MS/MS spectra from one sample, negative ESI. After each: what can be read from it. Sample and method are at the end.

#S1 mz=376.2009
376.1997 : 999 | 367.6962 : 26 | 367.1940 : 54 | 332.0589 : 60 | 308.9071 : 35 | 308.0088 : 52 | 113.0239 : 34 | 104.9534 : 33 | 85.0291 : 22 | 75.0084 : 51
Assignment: Fragments with one fitting formula: 85.0291 C4H5O2-, 75.0084 C2H3O3-. CE 20.

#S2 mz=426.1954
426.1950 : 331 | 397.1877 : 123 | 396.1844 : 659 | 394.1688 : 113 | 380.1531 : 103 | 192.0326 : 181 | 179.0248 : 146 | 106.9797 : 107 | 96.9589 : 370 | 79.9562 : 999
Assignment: Precursor loses CH2O to 396.1844, CH4O to 394.1688, C2H6O to 380.1531. Candidate ion formulas, none certain: C21H32NO6S- 0.18. CE 50.

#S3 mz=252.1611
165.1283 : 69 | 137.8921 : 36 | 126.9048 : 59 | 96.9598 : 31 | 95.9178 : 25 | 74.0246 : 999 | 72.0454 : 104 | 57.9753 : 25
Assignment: A weak lead: FA 12:2 amide of glycine, C14H23NO3, [M-H]-. CE 40.

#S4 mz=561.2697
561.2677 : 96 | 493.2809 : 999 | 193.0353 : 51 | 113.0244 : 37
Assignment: Candidate ion formulas, none certain: C23H46O13P- 0.46; C30H41O10- 0.21. CE 25.

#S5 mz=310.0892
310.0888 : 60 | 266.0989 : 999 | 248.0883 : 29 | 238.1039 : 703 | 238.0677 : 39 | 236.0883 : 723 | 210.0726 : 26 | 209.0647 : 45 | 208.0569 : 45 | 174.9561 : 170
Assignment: Precursor loses CO2 to 266.0989, C2H2O3 to 236.0883. Peaks explained: 266.0989 C17H13FNO-, 238.1039 C16H13FN-, 236.0883 C16H11FN-, 208.0569 C14H7FN-. [M-H]- of C18H14FNO3, probably Citalopram propionic acid, N#Cc1ccc2c(c1)COC2(CCC(=O)O)c1ccc(F)cc1. Likely class: Benzene and substituted derivatives. CE 20.
Structure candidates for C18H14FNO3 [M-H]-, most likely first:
  Citalopram propionic acid, N#Cc1ccc2c(c1)COC2(CCC(=O)O)c1ccc(F)cc1 (0.74)
  something else (0.26)

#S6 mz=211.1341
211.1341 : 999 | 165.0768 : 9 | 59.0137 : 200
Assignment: Ion formula C12H19O3-; adduct and structure open. A better scan would help confirm this. CE 10.

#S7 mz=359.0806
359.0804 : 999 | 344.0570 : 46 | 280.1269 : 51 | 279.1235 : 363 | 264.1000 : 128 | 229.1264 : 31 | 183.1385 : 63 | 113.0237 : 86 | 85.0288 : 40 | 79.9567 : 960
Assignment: Precursor loses SO3 to 279.1235. Candidate ion formulas, none certain: C15H19O8S- 0.31. CE 25.

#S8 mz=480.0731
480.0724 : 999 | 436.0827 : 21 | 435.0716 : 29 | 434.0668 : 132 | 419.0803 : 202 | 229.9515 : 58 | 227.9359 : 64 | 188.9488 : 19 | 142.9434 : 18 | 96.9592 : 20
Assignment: Precursor loses CO2 to 436.0827, CH2O2 to 434.0668. CE 10.

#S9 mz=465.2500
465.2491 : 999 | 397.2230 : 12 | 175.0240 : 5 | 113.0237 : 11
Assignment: [M-H]- of C25H38O8; a weak lead is Androsterone glucuronide, CC12CCC3C(CCC4CC(OC5OC(C(=O)O)C(O)C(O)C5O)CCC43C)C1CCC2=O or something close to it. Likely class: Steroids and steroid derivatives. CE 20.
Structure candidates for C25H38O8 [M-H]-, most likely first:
  Androsterone glucuronide, CC12CCC3C(CCC4CC(OC5OC(C(=O)O)C(O)C(O)C5O)CCC43C)C1CCC2=O (0.32)
  5alpha-dihydrotestosterone 17-O-(beta-glucuronate), CC12CCC(=O)CC1CCC1C2CCC2(C)C(OC3OC(C(=O)O)C(O)C(O)C3O)CCC12 (0.08)
  something else (0.60)

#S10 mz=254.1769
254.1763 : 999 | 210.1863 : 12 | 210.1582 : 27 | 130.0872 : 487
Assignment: Ion C14H24NO3-, likely [M-H]- of C14H25NO3; structure open. Likely class: Carboxylic acids and derivatives. CE 15.

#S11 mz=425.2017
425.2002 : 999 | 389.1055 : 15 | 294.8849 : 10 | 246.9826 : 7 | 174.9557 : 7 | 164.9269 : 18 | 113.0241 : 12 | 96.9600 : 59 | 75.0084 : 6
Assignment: Ion formula probably C22H33O6S-. CE 25.

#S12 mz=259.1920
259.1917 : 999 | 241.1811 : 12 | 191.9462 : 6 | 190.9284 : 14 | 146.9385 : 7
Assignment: Precursor loses H2O to 241.1811. Ion C14H27O4-, likely [M-H]- of C14H28O4; structure open. CE 10.

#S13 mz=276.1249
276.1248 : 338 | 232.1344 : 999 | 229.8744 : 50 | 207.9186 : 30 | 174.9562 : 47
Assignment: Precursor loses CO2 to 232.1344. Ion C15H18NO4-, likely [M-H]- of C15H19NO4; structure open. CE 10.

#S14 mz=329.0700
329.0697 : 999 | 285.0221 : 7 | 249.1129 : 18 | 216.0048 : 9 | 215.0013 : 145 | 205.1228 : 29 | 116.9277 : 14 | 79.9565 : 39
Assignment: Precursor loses SO3 to 249.1129. Candidate ion formulas, none certain: C14H17O7S- 0.67. The first would be C14H18O7S as [M-H]-. CE 25.

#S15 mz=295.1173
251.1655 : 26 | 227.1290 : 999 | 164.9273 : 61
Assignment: Ion C13H20NaO6-, likely [M-H+HCOONa]- of C12H20O4; structure open. Likely class: Fatty Acyls. This ion alone may not settle the call. CE 15.

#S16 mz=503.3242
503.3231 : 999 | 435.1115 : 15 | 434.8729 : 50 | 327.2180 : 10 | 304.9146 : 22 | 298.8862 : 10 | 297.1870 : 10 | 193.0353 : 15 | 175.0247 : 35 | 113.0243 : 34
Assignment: Fragment formulas: 327.2180 C18H31O5-, 193.0353 C6H9O7-, 175.0247 C6H7O6-, 113.0243 C5H5O3-. Ion formula probably C26H47O9-. CE 15.

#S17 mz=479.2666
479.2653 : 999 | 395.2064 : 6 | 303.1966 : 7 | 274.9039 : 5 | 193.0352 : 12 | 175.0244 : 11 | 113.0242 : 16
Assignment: Ion formula probably C26H39O8-. CE 15.

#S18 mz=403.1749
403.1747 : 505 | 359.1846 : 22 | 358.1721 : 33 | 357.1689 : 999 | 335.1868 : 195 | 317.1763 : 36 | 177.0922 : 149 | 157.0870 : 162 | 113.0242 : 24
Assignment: Precursor loses CH2O2 to 357.1689. Ion formula probably C20H28NaO7-. This ion alone may not settle the call. CE 15.

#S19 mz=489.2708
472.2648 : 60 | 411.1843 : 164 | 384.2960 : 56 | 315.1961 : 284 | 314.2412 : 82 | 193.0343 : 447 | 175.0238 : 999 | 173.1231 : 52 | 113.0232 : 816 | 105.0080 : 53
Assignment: Peaks explained: 175.0238 C6H7O6-, 113.0232 C5H5O3-. Ion formula probably C24H41O10-. CE 10.
Structure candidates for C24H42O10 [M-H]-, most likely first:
  12-Hydroxy-13-O-glucuronoside-octadec-9Z-enoate, CCCCCC(O)C(CC=CCCCCCCCC(=O)O)OC1OC(C(=O)O)C(O)C(O)C1O (0.17)
  9-Hydroxy-10-O-glucuronoside-12Z-octadecenoate, CCCCCC=CCC(OC1OC(C(=O)O)C(O)C(O)C1O)C(O)CCCCCCCC(=O)O (0.14)
  12-O-Glucuronoside-13-hydroxyoctadec-9Z-enoate, CCCCCC(OC1OC(C(=O)O)C(O)C(O)C1O)C(O)CC=CCCCCCCCC(=O)O (0.05)
  10-Hydroxy-octadec-12Z-enoate-9-glucuronide, CCCCCC=CCC(O)C(CCCCCCCC(=O)O)OC1OC(C(=O)O)C(O)C(O)C1O (0.05)
  something else (0.59)

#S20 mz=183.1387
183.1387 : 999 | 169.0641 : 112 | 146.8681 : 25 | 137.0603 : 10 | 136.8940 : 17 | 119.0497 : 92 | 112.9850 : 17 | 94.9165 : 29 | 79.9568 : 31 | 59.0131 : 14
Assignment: Ion C11H19O2-, likely [M-H]- of C11H20O2; structure open. CE 25.

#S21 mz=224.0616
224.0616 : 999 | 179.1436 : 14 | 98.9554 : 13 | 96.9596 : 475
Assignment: Candidate ion formulas, none certain: C7H14NO5S- 0.16. CE 25.

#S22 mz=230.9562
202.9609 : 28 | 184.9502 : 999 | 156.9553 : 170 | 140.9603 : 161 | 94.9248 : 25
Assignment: Likely inorganic or metal-containing ion. CE 25.

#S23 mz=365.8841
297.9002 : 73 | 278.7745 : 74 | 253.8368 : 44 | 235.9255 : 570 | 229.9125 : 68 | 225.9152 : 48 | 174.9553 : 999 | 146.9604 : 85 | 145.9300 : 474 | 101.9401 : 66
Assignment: Likely inorganic or metal-containing ion. CE 20.

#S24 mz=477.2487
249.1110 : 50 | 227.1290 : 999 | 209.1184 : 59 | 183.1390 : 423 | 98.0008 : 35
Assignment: Candidate ion formulas, none certain: C21H37N2O10- 0.13. CE 40.

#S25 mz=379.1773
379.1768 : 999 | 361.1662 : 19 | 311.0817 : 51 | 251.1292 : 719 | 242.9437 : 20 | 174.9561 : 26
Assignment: Ion C20H27O7-, likely [M-H]- of C20H28O7; structure open. A better scan would help confirm this. CE 15.

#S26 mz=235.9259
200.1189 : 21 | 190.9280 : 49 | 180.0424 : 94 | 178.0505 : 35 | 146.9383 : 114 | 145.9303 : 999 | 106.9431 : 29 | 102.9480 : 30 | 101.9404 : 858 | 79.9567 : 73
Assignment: Likely inorganic or metal-containing ion. CE 20.

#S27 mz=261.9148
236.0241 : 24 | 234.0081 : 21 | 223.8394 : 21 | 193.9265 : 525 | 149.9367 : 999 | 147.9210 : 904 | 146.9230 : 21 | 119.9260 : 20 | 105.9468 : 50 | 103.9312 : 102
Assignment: Likely inorganic or metal-containing ion. CE 15.

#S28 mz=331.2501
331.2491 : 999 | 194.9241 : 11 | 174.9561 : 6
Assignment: Ion formula probably C18H35O5-. A better scan would help confirm this. CE 10.

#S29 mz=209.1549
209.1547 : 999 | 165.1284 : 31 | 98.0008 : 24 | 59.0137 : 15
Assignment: Assigned ions: 165.1284 C11H17O-, 59.0137 C2H3O2-. Ion C13H21O2-, likely [M-H]- of C13H22O2; structure open. CE 10.

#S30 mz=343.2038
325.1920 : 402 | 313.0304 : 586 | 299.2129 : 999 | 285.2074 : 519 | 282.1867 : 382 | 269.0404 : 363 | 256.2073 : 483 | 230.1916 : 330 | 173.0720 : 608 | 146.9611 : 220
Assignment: Precursor loses H2O to 325.1920, CO2 to 299.2129. Ion formula probably C20H27N2O3-. CE 30.

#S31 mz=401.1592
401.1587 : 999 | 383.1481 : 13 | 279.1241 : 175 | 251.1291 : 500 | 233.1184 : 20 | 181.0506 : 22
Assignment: Ion C20H26NaO7-, likely [M+Na-2H]- of C20H28O7; structure open. This ion alone may not settle the call. CE 20.

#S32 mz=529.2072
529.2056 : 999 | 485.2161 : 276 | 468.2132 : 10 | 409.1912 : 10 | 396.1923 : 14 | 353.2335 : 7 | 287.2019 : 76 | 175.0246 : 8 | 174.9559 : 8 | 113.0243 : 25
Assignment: Precursor loses CO2 to 485.2161. Fragments with one fitting formula: 113.0243 C5H5O3-. CE 25.

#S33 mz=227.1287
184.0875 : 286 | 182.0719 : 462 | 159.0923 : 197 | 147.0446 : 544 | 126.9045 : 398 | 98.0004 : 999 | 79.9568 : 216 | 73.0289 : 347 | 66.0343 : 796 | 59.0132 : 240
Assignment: Ion formula C12H19O4-; adduct and structure open. A better scan would help confirm this. Much of the strong signal is not assigned to this ion. CE 50.

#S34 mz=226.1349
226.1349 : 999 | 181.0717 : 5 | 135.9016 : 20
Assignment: Ion formula C14H16N3-; adduct and structure open. A better scan would help confirm this. CE 10.

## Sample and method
Source given for the study: Homo sapiens
Project: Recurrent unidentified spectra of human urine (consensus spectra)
